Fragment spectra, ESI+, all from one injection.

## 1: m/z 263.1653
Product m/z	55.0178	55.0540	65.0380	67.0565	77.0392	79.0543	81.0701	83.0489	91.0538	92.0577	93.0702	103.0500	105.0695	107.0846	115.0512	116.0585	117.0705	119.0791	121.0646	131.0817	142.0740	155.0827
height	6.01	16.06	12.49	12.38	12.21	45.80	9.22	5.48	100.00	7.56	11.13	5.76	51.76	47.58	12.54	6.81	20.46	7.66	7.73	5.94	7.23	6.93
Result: Fragments: 107.0846 C8H11+, 105.0695 C8H9+, 91.0538 C7H7+. C16H23O3+; most likely C16H22O3 as [M+H]+. No structure assigned. (p = 0.84). Observed at 32.1 min.

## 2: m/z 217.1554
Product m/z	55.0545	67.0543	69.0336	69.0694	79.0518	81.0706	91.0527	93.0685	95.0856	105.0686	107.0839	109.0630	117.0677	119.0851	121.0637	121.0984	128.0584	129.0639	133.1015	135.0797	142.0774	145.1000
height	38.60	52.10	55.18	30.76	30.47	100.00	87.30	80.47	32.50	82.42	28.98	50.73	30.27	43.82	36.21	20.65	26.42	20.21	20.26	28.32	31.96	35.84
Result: Best ion formula, uncertain: C15H21O+. A better scan would help confirm this. (p = 0.65). Observed at 32.2 min.

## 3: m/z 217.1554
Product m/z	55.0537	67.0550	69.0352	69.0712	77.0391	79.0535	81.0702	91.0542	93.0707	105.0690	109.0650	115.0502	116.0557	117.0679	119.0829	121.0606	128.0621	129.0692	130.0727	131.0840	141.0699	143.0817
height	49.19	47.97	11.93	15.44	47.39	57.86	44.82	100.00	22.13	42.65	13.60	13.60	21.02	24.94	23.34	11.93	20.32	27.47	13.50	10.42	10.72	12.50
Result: Best ion formula, uncertain: C15H21O+. A better scan would help confirm this. (p = 0.51). Observed at 32.2 min.

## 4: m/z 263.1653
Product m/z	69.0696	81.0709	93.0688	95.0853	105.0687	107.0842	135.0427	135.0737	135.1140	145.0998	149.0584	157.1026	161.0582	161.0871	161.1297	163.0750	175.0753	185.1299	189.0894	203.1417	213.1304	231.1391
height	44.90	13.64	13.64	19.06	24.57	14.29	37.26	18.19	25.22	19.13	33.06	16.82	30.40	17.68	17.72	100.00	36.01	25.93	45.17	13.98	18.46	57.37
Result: Neutral losses: CH4O to 231.1391. C16H23O3+; most likely C16H22O3 as [M+H]+. No structure assigned. A better scan would help confirm this. (p = 0.79). Observed at 32.3 min.

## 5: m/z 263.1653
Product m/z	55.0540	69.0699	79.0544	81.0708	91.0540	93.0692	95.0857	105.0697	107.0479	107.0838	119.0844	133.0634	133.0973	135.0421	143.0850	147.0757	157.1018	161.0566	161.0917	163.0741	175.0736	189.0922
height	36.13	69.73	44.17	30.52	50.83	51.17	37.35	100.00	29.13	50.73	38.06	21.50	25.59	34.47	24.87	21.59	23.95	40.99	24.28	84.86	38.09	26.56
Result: The ion is C16H23O3+. A better scan would help confirm this. (p = 0.95). Observed at 32.3 min.

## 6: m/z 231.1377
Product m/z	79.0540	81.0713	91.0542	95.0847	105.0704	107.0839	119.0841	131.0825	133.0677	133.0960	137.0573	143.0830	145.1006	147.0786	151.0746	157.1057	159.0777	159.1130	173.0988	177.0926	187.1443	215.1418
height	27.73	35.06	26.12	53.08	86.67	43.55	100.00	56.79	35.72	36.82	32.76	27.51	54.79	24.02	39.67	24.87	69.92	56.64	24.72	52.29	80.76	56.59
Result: Main product ions: 119.0841 C9H11+, 107.0839 C8H11+, 105.0704 C8H9+, 95.0847 C7H11+. The ion is C15H19O2+. Observed at 32.5 min.

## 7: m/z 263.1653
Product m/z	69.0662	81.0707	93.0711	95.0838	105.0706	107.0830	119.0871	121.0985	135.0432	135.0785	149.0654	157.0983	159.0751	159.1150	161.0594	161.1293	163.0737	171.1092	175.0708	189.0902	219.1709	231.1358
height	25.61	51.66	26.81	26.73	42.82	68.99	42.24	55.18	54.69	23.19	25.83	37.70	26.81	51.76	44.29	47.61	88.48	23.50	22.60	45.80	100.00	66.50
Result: The ion is C16H23O3+. A better scan would help confirm this. Much of the strong signal is not assigned to this ion. Observed at 32.6 min.

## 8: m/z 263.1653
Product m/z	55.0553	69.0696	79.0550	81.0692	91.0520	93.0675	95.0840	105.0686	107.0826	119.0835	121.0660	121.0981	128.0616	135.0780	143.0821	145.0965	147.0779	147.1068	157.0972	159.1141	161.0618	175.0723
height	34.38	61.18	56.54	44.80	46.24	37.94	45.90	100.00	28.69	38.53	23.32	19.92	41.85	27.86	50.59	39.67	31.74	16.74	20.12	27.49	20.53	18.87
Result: The ion is C16H23O3+. A better scan would help confirm this. Observed at 32.6 min.

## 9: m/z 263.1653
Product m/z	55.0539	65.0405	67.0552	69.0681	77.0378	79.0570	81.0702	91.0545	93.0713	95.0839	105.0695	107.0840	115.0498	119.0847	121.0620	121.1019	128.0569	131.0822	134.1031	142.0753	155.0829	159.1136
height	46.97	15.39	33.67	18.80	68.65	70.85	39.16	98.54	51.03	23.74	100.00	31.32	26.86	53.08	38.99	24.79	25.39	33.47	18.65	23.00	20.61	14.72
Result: Fragment formulas: 105.0695 C8H9+, 91.0545 C7H7+, 77.0378 C6H5+. C16H23O3+; most likely C16H22O3 as [M+H]+. No structure assigned. (p = 0.83). Observed at 32.6 min.

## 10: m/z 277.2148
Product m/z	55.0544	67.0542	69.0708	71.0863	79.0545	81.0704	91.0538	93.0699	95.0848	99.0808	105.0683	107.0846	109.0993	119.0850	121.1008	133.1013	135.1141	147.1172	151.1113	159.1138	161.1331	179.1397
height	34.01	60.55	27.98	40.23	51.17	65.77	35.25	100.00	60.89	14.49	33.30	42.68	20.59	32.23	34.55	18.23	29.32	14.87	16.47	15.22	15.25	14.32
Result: Best ion formula, uncertain: C16H30NaO2+. Another ion of the same compound would help confirm this. (p = 0.87). Observed at 32.6 min.

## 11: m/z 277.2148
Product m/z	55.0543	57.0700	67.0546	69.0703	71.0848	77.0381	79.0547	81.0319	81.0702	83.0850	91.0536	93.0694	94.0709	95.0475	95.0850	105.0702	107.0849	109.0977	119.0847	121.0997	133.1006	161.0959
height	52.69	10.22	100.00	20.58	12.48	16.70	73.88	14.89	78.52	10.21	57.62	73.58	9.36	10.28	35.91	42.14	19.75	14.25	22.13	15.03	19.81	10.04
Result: Best ion formula, uncertain: C16H30NaO2+. Another ion of the same compound would help confirm this. (p = 0.85). Observed at 32.6 min.

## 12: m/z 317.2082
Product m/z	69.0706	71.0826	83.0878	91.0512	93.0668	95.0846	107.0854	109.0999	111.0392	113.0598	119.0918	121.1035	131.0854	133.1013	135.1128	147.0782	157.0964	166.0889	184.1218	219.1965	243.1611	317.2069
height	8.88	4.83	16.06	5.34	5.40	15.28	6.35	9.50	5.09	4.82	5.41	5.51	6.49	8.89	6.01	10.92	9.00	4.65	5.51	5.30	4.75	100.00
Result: Best ion formula, uncertain: C20H29O3+. A better scan would help confirm this. Observed at 32.7 min.

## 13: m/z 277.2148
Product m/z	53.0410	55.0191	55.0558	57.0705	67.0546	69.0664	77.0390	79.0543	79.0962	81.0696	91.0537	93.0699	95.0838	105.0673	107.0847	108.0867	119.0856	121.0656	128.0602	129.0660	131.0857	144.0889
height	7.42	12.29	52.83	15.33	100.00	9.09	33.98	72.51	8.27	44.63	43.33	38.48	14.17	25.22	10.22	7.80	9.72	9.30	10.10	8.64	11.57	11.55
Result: Best ion formula, uncertain: C16H30NaO2+. Another ion of the same compound would help confirm this. (p = 0.83). Observed at 32.8 min.

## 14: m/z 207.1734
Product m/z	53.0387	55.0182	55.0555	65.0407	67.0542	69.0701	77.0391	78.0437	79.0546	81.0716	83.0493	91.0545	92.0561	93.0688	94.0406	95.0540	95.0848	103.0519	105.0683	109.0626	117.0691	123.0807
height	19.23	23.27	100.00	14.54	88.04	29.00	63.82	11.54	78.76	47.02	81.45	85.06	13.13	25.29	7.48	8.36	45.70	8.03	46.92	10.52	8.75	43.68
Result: Fragment formulas: 105.0683 C8H9+, 91.0545 C7H7+, 83.0493 C5H7O+, 79.0546 C6H7+, 77.0391 C6H5+, 67.0542 C5H7+. C14H23O+; most likely C14H22O as [M+H]+. No structure assigned. (p = 0.84). Observed at 32.8 min.

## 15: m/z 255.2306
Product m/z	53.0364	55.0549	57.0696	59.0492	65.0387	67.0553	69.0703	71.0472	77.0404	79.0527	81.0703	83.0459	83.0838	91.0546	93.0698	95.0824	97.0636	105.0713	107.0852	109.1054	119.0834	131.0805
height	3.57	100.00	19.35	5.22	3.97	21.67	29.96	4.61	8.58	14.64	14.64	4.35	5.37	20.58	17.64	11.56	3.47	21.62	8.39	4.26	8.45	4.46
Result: Fragments: 93.0698 C7H9+, 91.0546 C7H7+, 69.0703 C5H9+, 67.0553 C5H7+, 57.0696 C4H9+, 55.0549 C4H7+. C16H31O2+; most likely C16H30O2 as [M+H]+. No structure assigned. Likely class: Fatty Acyls. (p = 0.77). Observed at 32.8 min.

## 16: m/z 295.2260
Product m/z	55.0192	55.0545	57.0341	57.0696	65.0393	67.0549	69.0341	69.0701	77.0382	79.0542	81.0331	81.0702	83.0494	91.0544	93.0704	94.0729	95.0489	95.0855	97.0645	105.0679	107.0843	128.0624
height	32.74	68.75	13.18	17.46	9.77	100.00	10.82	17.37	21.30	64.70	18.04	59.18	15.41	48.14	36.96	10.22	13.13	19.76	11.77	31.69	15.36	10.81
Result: Fragment formulas: 79.0542 C6H7+, 67.0549 C5H7+, 55.0545 C4H7+. C18H31O3+; most likely C18H30O3 as [M+H]+. No structure assigned. (p = 0.72). Observed at 32.8 min.

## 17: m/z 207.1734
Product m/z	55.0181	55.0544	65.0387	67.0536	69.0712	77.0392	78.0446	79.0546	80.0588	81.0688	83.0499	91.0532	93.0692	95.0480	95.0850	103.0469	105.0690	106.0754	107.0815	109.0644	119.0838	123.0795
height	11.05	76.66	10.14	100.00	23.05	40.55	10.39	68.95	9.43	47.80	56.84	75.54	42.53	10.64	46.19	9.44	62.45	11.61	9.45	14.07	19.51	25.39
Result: C14H23O+; most likely C14H22O as [M+H]+. No structure assigned. (p = 0.84). Observed at 32.9 min.

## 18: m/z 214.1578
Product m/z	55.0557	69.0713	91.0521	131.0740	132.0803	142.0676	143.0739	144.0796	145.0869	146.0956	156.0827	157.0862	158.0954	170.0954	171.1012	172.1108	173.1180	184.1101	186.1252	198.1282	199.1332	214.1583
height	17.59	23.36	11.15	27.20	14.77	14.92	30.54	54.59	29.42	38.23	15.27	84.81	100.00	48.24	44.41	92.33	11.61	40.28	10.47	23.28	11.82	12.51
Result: Neutral losses: C3H6 to 172.1108, C4H8 to 158.0954, C5H8 to 146.0956. Fragments: 184.1101 C13H14N+, 172.1108 C12H14N+, 170.0954 C12H12N+, 158.0954 C11H12N+, 146.0956 C10H12N+, 144.0796 C10H10N+. C15H20N+; most likely C15H19N as [M+H]+. No structure assigned. (p = 0.74). Observed at 32.9 min.

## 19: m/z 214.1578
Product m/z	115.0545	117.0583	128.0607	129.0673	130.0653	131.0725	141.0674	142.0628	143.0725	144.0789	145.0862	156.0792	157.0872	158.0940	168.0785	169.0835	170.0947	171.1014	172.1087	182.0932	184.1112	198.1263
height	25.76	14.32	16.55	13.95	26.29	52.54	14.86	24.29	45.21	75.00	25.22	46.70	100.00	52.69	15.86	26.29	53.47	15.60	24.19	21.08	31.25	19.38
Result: C15H20N+; most likely C15H19N as [M+H]+. No structure assigned. A better scan would help confirm this. (p = 0.73). Observed at 32.9 min.

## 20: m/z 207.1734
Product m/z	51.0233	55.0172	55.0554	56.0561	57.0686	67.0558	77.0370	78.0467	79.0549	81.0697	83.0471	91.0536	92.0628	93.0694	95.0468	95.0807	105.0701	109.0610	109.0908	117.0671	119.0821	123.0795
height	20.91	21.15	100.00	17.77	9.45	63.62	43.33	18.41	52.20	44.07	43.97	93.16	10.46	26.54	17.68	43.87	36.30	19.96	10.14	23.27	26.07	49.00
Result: Assigned ions: 91.0536 C7H7+, 79.0549 C6H7+, 55.0554 C4H7+. C14H23O+; most likely C14H22O as [M+H]+. No structure assigned. (p = 0.83). Observed at 33.0 min.

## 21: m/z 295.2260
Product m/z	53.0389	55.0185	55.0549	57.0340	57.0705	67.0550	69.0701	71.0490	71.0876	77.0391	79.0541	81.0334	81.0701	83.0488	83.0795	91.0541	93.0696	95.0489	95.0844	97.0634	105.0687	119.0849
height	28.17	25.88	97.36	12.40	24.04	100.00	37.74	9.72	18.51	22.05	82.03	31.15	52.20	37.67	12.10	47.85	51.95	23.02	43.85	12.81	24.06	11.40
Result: Peaks explained: 79.0541 C6H7+, 67.0550 C5H7+, 55.0549 C4H7+. C18H31O3+; most likely C18H30O3 as [M+H]+. No structure assigned. (p = 0.72). Observed at 33.0 min.

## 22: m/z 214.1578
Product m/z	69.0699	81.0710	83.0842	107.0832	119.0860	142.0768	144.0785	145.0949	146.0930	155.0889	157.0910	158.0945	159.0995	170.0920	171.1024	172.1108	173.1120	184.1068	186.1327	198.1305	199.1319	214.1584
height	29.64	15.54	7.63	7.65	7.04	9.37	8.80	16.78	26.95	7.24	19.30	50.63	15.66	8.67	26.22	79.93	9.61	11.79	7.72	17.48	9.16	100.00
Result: Neutral losses: C3H6 to 172.1108, C4H8 to 158.0945. Fragment formulas: 172.1108 C12H14N+, 158.0945 C11H12N+, 81.0710 C6H9+, 69.0699 C5H9+. Best ion formula, uncertain: C15H20N+. (p = 0.82). Observed at 33.1 min.
Candidates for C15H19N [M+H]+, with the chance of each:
- CC1(C)C2Cc3nc4c(cc3C1C2)CCC4 0.06
- Herbindole A, Cc1c2c(c3[nH]ccc3c1C)C(C)CC2C 0.05
- not listed 0.89

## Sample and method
Sample origin: Sarcandra hainanensis
MS platform: 6520B Q-TOF LC/MS
Preparation in this study: Plant extract analysed by UPLC-MS/MS on an Agilent 6520B Q-TOF in positive mode, with separate acquisitions for precursor ranges 200-400, 400-600 and 600-1000.
Sample metadata: material: plant extract
Data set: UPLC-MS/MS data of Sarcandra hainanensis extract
